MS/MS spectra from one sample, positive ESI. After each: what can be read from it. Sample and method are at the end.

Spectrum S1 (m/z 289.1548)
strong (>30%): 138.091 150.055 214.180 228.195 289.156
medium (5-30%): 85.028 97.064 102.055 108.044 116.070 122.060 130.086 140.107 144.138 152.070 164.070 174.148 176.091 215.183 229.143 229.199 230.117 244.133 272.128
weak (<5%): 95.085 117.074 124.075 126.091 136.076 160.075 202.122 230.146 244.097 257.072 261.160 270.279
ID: Ion formula probably C16H21N2O3+. Retention 6.0 min.

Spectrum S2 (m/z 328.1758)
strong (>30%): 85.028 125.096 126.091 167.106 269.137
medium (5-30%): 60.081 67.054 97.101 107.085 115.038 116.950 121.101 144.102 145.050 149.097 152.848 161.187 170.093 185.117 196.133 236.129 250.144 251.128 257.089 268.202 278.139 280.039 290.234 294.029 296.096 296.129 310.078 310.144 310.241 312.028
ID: Composition C16H26NO6+; not identified further. This scan alone may not settle the call. Retention 5.6 min.
Peak assignments: 60.081: C3H10N+ | 67.054: C5H7+ | 85.028: C4H5O2+ | 97.101: C7H13+ | 107.085: C8H11+ | 115.038: C5H7O3+ | 121.101: C9H13+ | 125.096: C8H13O+ | 126.091: C7H12NO+ | 167.106: C10H15O2+ | 185.117: C10H17O3+ | 196.133: C11H18NO2+ | 269.137: C14H21O5+ (loss of C2H5NO)

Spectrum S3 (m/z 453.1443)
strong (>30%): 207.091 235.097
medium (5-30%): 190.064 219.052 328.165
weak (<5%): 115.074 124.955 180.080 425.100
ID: Ion C22H22ClN6O3+, likely [M+H]+ of C22H21ClN6O3; structure open. This scan alone may not settle the call. Retention 5.6 min.
Peak assignments: 115.074: C6H11O2+ | 180.080: C13H10N+ | 190.064: C14H8N+ | 207.091: C14H11N2+ | 219.052: C8H12ClN2O3+ | 235.097: C14H11N4+

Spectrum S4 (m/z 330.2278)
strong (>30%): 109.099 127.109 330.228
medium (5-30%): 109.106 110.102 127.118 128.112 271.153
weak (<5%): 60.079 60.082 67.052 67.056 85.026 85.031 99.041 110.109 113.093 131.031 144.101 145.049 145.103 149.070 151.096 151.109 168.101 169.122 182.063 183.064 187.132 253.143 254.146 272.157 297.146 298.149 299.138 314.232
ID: Precursor loses C3H9N to 271.153. Small ions: 145.049 C6H9O4+, 144.101 C7H14NO2+. Retention 6.0 min.

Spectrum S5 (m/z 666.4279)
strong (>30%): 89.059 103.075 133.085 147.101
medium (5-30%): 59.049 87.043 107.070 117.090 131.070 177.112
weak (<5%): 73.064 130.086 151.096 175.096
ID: Likely COCCOCCOCCOCCOCCOCCOCCOCCOCCOCCOCCOCCOCCOCCO (C29H60O15, [M+NH4]+). Class: Organooxygen compounds. Retention 4.8 min.
Candidates for C29H60O15 [M+NH4]+, with the chance of each: COCCOCCOCCOCCOCCOCCOCCOCCOCCOCCOCCOCCOCCOCCO 0.71 | other 0.29
Peak assignments: 59.049: C3H7O+ | 87.043: C4H7O2+ | 89.059: C4H9O2+ | 103.075: C5H11O2+ | 107.070: C4H11O3+ | 117.090: C6H13O2+ | 131.070: C6H11O3+ | 133.085: C6H13O3+ | 147.101: C7H15O3+ | 177.112: C8H17O4+

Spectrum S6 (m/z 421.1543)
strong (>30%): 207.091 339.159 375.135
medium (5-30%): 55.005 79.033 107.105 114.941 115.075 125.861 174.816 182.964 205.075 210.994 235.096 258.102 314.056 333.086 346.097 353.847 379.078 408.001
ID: Likely Losartan Carboxaldehyde, CCCCc1nc(Cl)c(C=O)n1Cc1ccc(-c2ccccc2-c2nn[nH]n2)cc1 (C22H21ClN6O, [M+H]+). Class: Azoles. Retention 6.1 min.
Candidates for C22H21ClN6O [M+H]+, with the chance of each: Losartan Carboxaldehyde, CCCCc1nc(Cl)c(C=O)n1Cc1ccc(-c2ccccc2-c2nn[nH]n2)cc1 0.71 | other 0.29
Peak assignments: 205.075: C14H9N2+ | 207.091: C14H11N2+ | 235.096: C14H11N4+ | 258.102: C17H12N3+ | 339.159: C22H19N4+ (loss of H3ClN2O)

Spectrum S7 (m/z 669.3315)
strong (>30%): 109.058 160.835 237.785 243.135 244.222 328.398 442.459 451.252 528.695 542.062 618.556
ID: Composition C28H54NaO16+; not identified further. This ion alone may not settle the call. Retention 5.5 min.

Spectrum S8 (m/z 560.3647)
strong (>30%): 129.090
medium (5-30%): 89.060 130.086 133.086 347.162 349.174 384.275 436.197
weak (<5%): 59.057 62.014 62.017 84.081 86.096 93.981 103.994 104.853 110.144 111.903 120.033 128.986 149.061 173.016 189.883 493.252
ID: Ion formula probably C25H54NO12+. Retention 6.3 min.
Peak assignments: 86.096: C5H12N+ | 89.060: C4H9O2+ | 129.090: C7H13O2+ | 130.086: C6H12NO2+ | 133.086: C6H13O3+

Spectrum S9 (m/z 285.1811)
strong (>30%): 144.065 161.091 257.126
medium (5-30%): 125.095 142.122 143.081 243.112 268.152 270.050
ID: Ion C14H25N2O4+, likely [M+H]+ of C14H24N2O4; structure open. Class: Carboxylic acids and derivatives. Retention 5.4 min.
Candidates for C14H24N2O4 [M+H]+, with the chance of each: CCCCCC=CC(=O)NC(CCC(N)=O)C(=O)OC (in silico) 0.15 | CCCCCC=CC(=O)NC(CCCC(N)=O)C(=O)O (in silico) 0.04 | other 0.81
Peak assignments: 125.095: C8H13O+ | 142.122: C8H16NO+ | 143.081: C6H11N2O2+ | 144.065: C6H10NO3+ | 161.091: C6H13N2O3+

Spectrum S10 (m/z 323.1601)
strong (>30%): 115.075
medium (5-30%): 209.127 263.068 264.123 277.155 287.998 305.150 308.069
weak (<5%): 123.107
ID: Ion formula probably C16H23N2O5+. Retention 5.3 min.
Peak assignments: 115.075: C6H11O2+ | 209.127: C11H17N2O2+ | 264.123: C14H18NO4+ (loss of C2H5NO)

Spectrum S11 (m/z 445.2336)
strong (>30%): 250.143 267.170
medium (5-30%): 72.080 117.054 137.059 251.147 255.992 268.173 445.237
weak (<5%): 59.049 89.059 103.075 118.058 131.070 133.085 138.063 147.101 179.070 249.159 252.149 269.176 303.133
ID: [M+H]+ of C24H32N2O6; best candidate, uncertain: JBIR-94, COc1cc(CCC(=O)NCCCCNC(=O)CCc2ccc(O)c(OC)c2)ccc1O. Class: Phenols. Retention 4.8 min.
Candidates for C24H32N2O6 [M+H]+, with the chance of each: JBIR-94, COc1cc(CCC(=O)NCCCCNC(=O)CCc2ccc(O)c(OC)c2)ccc1O 0.68 | other 0.32
Peak assignments: 72.080: C4H10N+ | 103.075: C5H11O2+ | 117.054: C5H9O3+ | 137.059: C8H9O2+ | 250.143: C14H20NO3+ | 267.170: C14H23N2O3+ | 445.237: C24H33N2O6+ (precursor)

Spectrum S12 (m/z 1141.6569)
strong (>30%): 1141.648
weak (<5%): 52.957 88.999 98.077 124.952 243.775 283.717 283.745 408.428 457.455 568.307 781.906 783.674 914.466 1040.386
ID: Composition C52H101O26+; not identified further. This ion alone may not settle the call. Retention 5.3 min.

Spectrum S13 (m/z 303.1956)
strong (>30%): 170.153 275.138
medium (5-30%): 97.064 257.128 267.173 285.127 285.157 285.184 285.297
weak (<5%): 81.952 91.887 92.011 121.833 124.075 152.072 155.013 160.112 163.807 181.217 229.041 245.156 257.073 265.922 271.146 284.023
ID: Composition C19H27O3+; not identified further. This scan alone may not settle the call. Retention 6.1 min.

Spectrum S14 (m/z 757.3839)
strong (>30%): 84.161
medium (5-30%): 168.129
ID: Ion formula probably C32H62NaO18+. This ion alone may not settle the call. Retention 5.7 min.

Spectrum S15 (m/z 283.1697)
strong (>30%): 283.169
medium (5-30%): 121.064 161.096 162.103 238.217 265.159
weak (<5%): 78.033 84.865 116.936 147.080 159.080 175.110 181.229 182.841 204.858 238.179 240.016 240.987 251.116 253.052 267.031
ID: Ion C19H23O2+, likely [M+H]+ of C19H22O2; structure open. Retention 5.6 min.

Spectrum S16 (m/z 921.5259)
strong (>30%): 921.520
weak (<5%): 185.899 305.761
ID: Ion formula probably C40H82NaO21+. This scan alone may not settle the call. Retention 4.9 min.

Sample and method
Source given for the study: environmental samples
Instrument: LTQ Orbitrap Elite
Setting: river water (Tijuana River)
Site: Tijuana River
Material: seawater or river water
Latitude and longitude as deposited: 32.55 N, 117.08 W
Method: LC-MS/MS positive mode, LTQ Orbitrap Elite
Extract: PPL solid-phase extraction
Study: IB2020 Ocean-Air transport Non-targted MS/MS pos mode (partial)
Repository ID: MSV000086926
